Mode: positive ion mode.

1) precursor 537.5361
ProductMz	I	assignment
281.2946	0.32	C18H37N2+
282.2785	1.00	C18H36NO+
299.3049	0.24	C18H39N2O+
537.5357	0.07	precursor
-> [M+H]+ of C34H68N2O2; probably N-[2-(hexadecanoylamino)ethyl]hexadecanamide, CCCCCCCCCCCCCCCC(=O)NCCNC(=O)CCCCCCCCCCCCCCC or a near isomer. Class: Fatty Acyls. Confidence 0.73. tR 413 s.
Structure candidates for C34H68N2O2 [M+H]+, most likely first: N-[2-(hexadecanoylamino)ethyl]hexadecanamide, CCCCCCCCCCCCCCCC(=O)NCCNC(=O)CCCCCCCCCCCCCCC: 0.73; 2-hexyl-N-[2-(2-hexyldecanoylamino)ethyl]decanamide, CCCCCCCCC(CCCCCC)C(=O)NCCNC(=O)C(CCCCCC)CCCCCCCC: 0.04; other: 0.23

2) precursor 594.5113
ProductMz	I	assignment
79.0546	0.07	C6H7+
81.0703	0.34	C6H9+
93.0700	0.29	C7H9+
95.0857	0.11	C7H11+
105.0702	0.08	C8H9+
107.0853	0.09	C8H11+
109.1013	0.07	C8H13+
121.1007	0.19	C9H13+
133.1010	0.10	C10H13+
135.1170	0.09	C10H15+
137.0964	0.07	C9H13O+
149.1326	0.07	C11H17+
151.1112	0.07	C10H15O+
159.1169	0.06	C12H15+
195.1381	0.11	C12H19O2+
277.2157	1.00	C18H29O2+
295.2258	0.85	C18H31O3+
311.3139	0.07
-> Likely formula C36H64O5 ([M+NH4]+, ion C36H68NO5+). Confidence 0.88. tR 405 s.

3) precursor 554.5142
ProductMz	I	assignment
81.0701	0.15	C6H9+
83.0857	0.10	C6H11+
85.1016	0.04
93.0698	0.03
95.0855	0.14	C7H11+
109.1013	0.10	C8H13+
119.0856	0.03
250.2534	0.04	C17H32N+
256.2644	0.16	C16H34NO+
262.2527	0.53	C18H32N+
263.2374	0.04	C18H31O+
280.2628	0.44	C18H34NO+
298.2735	0.30	C18H36NO2+
316.2838	0.19	C18H38NO3+
390.0553	0.03
518.4950	0.20	C34H64NO2+ (2 H2O lost)
536.5034	1.00	C34H66NO3+ (H2O lost)
554.5158	0.13	precursor
-> A weak lead: Cer 34:1;O3, C34H67NO4, [M+H]+. Confidence 0.50. tR 406 s.

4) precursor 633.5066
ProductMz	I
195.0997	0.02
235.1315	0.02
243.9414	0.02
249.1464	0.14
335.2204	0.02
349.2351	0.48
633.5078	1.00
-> Ranked ion formulas (unconfirmed): C37H70NaO6+ (score 0.27, explains 92%). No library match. tR 410 s.

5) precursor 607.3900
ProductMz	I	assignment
93.8737	0.03
277.2145	0.05
327.0780	0.35	C18H16O4P+
383.1403	0.42	C22H24O4P+
439.2034	0.60	C26H32O4P+
495.2656	1.00	C30H40O4P+
495.3390	0.05
516.1124	0.03
551.3288	0.48	C34H48O4P+ (C4H8 lost)
607.3860	0.07	precursor
-> Likely formula C38H55O4P ([M+H]+, ion C38H56O4P+). Confidence 0.86. tR 405 s.
Structure candidates for C38H55O4P [M+H]+, most likely first: CC(C)(C)c1ccc(OP(=O)(Oc2ccc(C(C)(C)C)cc2C(C)(C)C)Oc2ccc(C(C)(C)C)cc2C(C)(C)C)cc1 (in silico): 0.16; (2-tert-butylphenyl) bis(2,4-ditert-butylphenyl) phosphate, CC(C)(C)c1ccc(OP(=O)(Oc2ccccc2C(C)(C)C)Oc2ccc(C(C)(C)C)cc2C(C)(C)C)c(C(C)(C)C)c1: 0.04; other: 0.80

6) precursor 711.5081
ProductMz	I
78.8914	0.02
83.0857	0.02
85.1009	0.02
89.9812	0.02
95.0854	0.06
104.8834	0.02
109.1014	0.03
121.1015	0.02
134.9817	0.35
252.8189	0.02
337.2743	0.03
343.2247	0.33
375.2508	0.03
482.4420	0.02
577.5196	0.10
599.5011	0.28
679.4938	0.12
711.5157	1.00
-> Low-mass fragments fit 109.1014 C8H13+, 95.0854 C7H11+, 85.1009 C6H13+, 83.0857 C6H11+. Formula: undetermined. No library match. tR 414 s.

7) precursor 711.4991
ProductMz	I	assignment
81.0700	0.08	C6H9+
85.1009	0.08	C6H13+
93.0697	0.07	C7H9+
95.0853	0.15	C7H11+
109.1012	0.08	C8H13+
134.9818	1.00
243.1055	0.08
300.0168	0.08
343.2244	0.53	C15H36O6P+
353.8782	0.08
372.7152	0.09
476.4993	0.08
577.5200	0.14	C37H69O4+
599.5013	0.76	C39H67O4+
608.3099	0.09
668.4712	0.11
679.4874	0.44
-> Best ion formula, uncertain: C40H72O8P+. Another ion of the same compound would help confirm this. Confidence 0.65. tR 412 s.

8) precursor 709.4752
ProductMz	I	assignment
81.0700	0.12	C6H9+
91.9302	0.06
95.0854	0.11	C7H11+
111.1333	0.05
126.8667	0.05
134.9818	0.88	CH5NaO4P+
236.2718	0.05
246.0685	0.06
325.8207	0.05
339.3427	0.06
352.6753	0.06
575.5017	0.26
597.4875	1.00
709.4757	0.40	precursor
-> Likely formula C38H71O8P ([M+Na]+, ion C38H71NaO8P+). Class: Glycerophospholipids. Confidence 0.96. tR 410 s.
Structure candidates for C38H71O8P [M+Na]+, most likely first: CCCCCC=CCC=CCCCCCCCC(=O)OC(COC(=O)CCCCCCCCCCCCCCC)COP(=O)(O)OC: 0.30; CCCCCC=CCC=CCCCCCCCC(=O)OCC(COP(=O)(O)OC)OC(=O)CCCCCCCCCCCCCCC (in silico): 0.05; CCCCCCC=CCC=CCCCCCCCC(=O)OC(COC(=O)CCCCCCCCCCCCCC)COP(=O)(O)OC: 0.04; CCCCCC=CCC=CCCCCCCCCCC(=O)OC(COC(=O)CCCCCCCCCCCCC)COP(=O)(O)OC: 0.03; other: 0.58

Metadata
Organism or sample type: Zea mays, Bacillus subtilis
MS platform: Q-Exactive
Study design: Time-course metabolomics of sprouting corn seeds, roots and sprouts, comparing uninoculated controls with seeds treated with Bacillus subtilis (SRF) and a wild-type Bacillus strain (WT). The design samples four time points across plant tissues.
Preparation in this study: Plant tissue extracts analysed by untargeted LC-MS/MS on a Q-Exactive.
This injection: time: time point T3; material: seed
Data set: Corn Time Laps II
Tags: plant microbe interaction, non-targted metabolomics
